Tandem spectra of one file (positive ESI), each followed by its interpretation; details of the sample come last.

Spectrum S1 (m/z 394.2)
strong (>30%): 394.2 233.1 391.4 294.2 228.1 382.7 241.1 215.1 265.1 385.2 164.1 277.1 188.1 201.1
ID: Best ion formula, uncertain: C23H28N3O3+. It comes off at 155 s.

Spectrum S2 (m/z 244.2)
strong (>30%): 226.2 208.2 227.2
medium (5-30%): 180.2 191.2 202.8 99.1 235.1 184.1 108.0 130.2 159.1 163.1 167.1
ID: Best ion formula, uncertain: C13H26NO3+. It comes off at 254 s.

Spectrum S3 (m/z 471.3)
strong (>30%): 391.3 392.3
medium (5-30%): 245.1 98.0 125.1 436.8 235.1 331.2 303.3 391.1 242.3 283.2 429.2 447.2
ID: Best ion formula, uncertain: C22H47O8S+. This ion alone may not settle the call. It comes off at 434 s.

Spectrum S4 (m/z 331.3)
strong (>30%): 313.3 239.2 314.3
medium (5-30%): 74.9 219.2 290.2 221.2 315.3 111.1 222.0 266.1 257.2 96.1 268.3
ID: A weak lead: MG 16:0, C19H38O4, [M+H]+. It comes off at 437 s.

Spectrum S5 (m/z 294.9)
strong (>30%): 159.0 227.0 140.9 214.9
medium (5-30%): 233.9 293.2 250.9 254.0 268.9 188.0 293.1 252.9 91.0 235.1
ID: Reads as inorganic or metal-containing ion. Confidence 0.65. It comes off at 599 s.

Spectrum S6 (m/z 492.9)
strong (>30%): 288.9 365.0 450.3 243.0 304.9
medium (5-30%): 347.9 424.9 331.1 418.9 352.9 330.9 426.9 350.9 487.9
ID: Reads as inorganic or metal-containing ion. Confidence 0.65. It comes off at 600 s.

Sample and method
Organism or sample type: Homo sapiens
Acquired on: maXis
Preparation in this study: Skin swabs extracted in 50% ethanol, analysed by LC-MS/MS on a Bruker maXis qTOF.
Time: day 6
Material: facial skin swab
Title: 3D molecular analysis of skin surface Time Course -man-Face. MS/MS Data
